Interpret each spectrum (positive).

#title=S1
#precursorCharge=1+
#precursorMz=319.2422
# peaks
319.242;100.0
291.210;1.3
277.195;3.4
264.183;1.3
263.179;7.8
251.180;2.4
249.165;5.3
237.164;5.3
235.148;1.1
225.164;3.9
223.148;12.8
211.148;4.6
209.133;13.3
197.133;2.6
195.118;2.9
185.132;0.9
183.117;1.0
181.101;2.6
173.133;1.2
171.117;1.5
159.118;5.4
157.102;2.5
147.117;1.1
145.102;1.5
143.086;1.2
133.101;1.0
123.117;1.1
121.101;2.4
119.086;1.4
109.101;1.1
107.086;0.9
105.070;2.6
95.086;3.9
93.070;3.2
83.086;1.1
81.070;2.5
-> Best ion formula, uncertain: C24H31+. The call may need more than this one scan. (p = 0.66). RT 3.7 min.
Peak formulas, by exact mass: 81.070: C6H9+; 83.086: C6H11+; 93.070: C7H9+; 95.086: C7H11+; 105.070: C8H9+; 107.086: C8H11+; 109.101: C8H13+; 119.086: C9H11+; 121.101: C9H13+; 123.117: C9H15+; 133.101: C10H13+; 143.086: C11H11+; 145.102: C11H13+; 147.117: C11H15+; 157.102: C12H13+; 159.118: C12H15+; 171.117: C13H15+; 173.133: C13H17+; 181.101: C14H13+; 183.117: C14H15+; 195.118: C15H15+; 197.133: C15H17+; 209.133: C16H17+; 211.148: C16H19+; 223.148: C17H19+; 225.164: C17H21+; 235.148: C18H19+; 237.164: C18H21+; 251.180: C19H23+; 263.179: C20H23+; 277.195: C21H25+; 291.210: C22H27+; 319.242: precursor

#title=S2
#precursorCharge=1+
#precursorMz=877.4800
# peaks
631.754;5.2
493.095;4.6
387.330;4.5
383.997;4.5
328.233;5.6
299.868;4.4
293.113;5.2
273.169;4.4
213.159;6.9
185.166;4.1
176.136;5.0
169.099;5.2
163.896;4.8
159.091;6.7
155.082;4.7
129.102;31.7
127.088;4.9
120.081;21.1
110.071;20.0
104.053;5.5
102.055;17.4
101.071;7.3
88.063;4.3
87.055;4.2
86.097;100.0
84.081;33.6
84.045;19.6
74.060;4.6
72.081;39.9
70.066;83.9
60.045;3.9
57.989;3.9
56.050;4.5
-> Tentatively Spinorphin, CC(C)CC(N)C(=O)NC(C(=O)NC(C(=O)NC(Cc1ccc(O)cc1)C(=O)N1CCCC1C(=O)NC(Cc1c[nH]c2ccccc12)C(=O)NC(C(=O)O)C(C)O)C(C)C)C(C)C or a related isomer (C45H64N8O10, [M+H]+). This scan alone may not settle the call. (p = 0.64). RT 3.7 min.
Peak formulas, by exact mass: 56.050: C3H6N+; 70.066: C4H8N+; 72.081: C4H10N+; 74.060: C3H8NO+; 84.045: C4H6NO+; 84.081: C5H10N+; 86.097: C5H12N+; 87.055: C3H7N2O+; 101.071: C4H9N2O+; 102.055: C4H8NO2+; 110.071: C5H8N3+; 120.081: C8H10N+; 127.088: C6H11N2O+; 155.082: C7H11N2O2+; 159.091: C10H11N2+; 185.166: C10H21N2O+; 213.159: C11H21N2O2+; 293.113: C14H17N2O5+
Possible structures for C45H64N8O10 [M+H]+ (probability): Spinorphin, CC(C)CC(N)C(=O)NC(C(=O)NC(C(=O)NC(Cc1ccc(O)cc1)C(=O)N1CCCC1C(=O)NC(Cc1c[nH]c2ccccc12)C(=O)NC(C(=O)O)C(C)O)C(C)C)C(C)C (64%); other (36%)

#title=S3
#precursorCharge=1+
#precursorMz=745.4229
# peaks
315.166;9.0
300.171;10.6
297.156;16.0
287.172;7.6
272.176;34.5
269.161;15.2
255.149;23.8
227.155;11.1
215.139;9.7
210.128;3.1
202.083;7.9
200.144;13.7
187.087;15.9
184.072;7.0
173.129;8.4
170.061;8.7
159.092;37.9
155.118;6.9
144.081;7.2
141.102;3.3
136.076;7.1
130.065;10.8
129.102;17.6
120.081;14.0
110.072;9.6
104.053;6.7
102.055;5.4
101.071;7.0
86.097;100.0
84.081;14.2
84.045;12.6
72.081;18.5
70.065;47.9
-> Best ion formula, uncertain: C36H57N8O9+. (p = 0.53). RT 3.7 min.
Peak formulas, by exact mass: 70.065: C4H8N+; 72.081: C4H10N+; 84.045: C4H6NO+; 84.081: C5H10N+; 86.097: C5H12N+; 101.071: C4H9N2O+; 102.055: C4H8NO2+; 110.072: C5H8N3+; 120.081: C8H10N+; 130.065: C9H8N+; 136.076: C8H10NO+; 144.081: C10H10N+; 155.118: C8H15N2O+; 159.092: C10H11N2+; 170.061: C11H8NO+; 173.129: C8H17N2O2+; 184.072: C7H10N3O3+; 187.087: C11H11N2O+; 200.144: C14H18N+; 202.083: C7H12N3O4+; 215.139: C10H19N2O3+; 227.155: C15H19N2+; 255.149: C16H19N2O+; 272.176: C16H22N3O+; 300.171: C17H22N3O2+

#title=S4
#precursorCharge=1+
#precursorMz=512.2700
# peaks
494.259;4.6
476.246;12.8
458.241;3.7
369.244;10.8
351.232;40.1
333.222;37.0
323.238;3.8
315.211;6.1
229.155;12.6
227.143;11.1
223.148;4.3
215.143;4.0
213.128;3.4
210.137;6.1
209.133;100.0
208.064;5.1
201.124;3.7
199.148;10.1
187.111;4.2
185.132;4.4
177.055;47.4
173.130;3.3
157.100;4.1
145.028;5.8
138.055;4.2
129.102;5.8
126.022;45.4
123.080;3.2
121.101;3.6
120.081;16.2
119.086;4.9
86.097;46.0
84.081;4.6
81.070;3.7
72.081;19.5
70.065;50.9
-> Likely formula C26H41NO7S ([M+H]+, ion C26H42NO7S+). Likely class: Steroids and steroid derivatives. (p = 0.76). RT 3.7 min.
Peak formulas, by exact mass: 70.065: C4H8N+; 72.081: C4H10N+; 84.081: C5H10N+; 86.097: C5H12N+; 119.086: C9H11+; 120.081: C8H10N+; 126.022: C2H8NO3S+; 138.055: C7H8NO2+; 145.028: C9H5O2+; 177.055: C10H9O3+; 185.132: C14H17+; 187.111: C13H15O+; 199.148: C15H19+; 208.064: C7H14NO4S+; 209.133: C16H17+; 215.143: C15H19O+; 223.148: C17H19+; 227.143: C16H19O+; 315.211: C24H27+; 333.222: C24H29O+; 351.232: C24H31O2+; 369.244: C24H33O3+; 476.246: C26H38NO5S+; 494.259: C26H40NO6S+
Possible structures for C26H41NO7S [M+H]+ (probability): CC(CCC(=O)NCCS(=O)(=O)O)C1CCC2C3C(O)CC4=CC(=O)CCC4(C)C3CC(O)C12C (in silico) (11%); other (89%)

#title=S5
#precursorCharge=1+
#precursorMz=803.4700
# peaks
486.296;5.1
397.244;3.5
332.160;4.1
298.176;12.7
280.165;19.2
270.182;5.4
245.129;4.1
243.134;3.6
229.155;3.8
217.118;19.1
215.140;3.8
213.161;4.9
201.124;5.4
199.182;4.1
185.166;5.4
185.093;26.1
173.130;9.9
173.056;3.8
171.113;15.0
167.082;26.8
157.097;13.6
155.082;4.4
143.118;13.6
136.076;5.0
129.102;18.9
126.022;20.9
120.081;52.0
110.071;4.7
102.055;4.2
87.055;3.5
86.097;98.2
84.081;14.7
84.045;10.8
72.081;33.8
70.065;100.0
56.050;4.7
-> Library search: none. No confident formula. Fragments with one fitting formula: 171.113 C8H15N2O2+, 167.082 C8H11N2O2+, 157.097 C7H13N2O2+, 143.118 C7H15N2O+, 136.076 C8H10NO+, 120.081 C8H10N+, 86.097 C5H12N+, 84.081 C5H10N+, 84.045 C4H6NO+, 72.081 C4H10N+, 70.065 C4H8N+. RT 3.7 min.

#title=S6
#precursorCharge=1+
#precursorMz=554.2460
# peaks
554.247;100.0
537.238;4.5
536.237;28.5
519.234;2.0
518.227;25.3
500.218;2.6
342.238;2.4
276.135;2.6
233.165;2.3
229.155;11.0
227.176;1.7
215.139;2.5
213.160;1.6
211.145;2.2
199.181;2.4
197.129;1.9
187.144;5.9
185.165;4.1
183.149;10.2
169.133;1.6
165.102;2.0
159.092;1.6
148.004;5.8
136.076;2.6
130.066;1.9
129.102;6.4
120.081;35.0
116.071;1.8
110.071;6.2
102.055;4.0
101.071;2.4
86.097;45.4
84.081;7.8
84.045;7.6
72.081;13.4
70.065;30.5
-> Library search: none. No confident formula. Neutral losses: H2O to 536.237, 2 H2O to 518.227. Fragments with one fitting formula: 136.076 C8H10NO+, 120.081 C8H10N+, 110.071 C5H8N3+, 102.055 C4H8NO2+, 101.071 C4H9N2O+, 86.097 C5H12N+, 84.081 C5H10N+, 84.045 C4H6NO+, 72.081 C4H10N+, 70.065 C4H8N+. RT 3.7 min.

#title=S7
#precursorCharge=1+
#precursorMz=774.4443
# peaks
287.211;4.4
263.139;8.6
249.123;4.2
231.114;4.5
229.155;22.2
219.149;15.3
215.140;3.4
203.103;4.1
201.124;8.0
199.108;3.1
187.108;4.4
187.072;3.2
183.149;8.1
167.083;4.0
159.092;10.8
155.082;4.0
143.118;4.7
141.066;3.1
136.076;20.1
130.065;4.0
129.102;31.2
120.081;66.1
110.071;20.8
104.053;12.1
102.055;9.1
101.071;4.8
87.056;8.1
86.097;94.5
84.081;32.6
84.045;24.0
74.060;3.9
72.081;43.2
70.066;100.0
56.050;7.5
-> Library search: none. No confident formula. Fragments with one fitting formula: 159.092 C10H11N2+, 136.076 C8H10NO+, 120.081 C8H10N+, 110.071 C5H8N3+, 102.055 C4H8NO2+, 87.056 C3H7N2O+, 86.097 C5H12N+, 84.081 C5H10N+, 84.045 C4H6NO+, 72.081 C4H10N+, 70.066 C4H8N+, 56.050 C3H6N+. RT 3.6 min.

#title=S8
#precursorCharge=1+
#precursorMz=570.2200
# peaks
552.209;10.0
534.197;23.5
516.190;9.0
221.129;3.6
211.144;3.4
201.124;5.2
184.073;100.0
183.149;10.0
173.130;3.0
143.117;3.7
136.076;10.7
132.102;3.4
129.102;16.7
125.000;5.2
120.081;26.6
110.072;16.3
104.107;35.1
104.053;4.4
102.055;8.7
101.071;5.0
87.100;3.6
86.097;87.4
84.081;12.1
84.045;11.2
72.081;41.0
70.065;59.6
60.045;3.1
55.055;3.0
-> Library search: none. Tentative formulas, best first: C27H32N5O9+, score 0.23. Neutral losses: H2O to 552.209. Fragments with one fitting formula: 136.076 C8H10NO+, 120.081 C8H10N+, 110.072 C5H8N3+, 104.107 C5H14NO+, 102.055 C4H8NO2+, 101.071 C4H9N2O+, 86.097 C5H12N+, 84.081 C5H10N+, 84.045 C4H6NO+, 72.081 C4H10N+, 70.065 C4H8N+. RT 3.7 min.

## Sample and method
Source: Mus musculus
Acquired on: Q Exactive
Extract: methanol-water (1:1)
Method: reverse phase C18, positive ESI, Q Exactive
Dataset: ABX 3D Mouse Plates 1-16
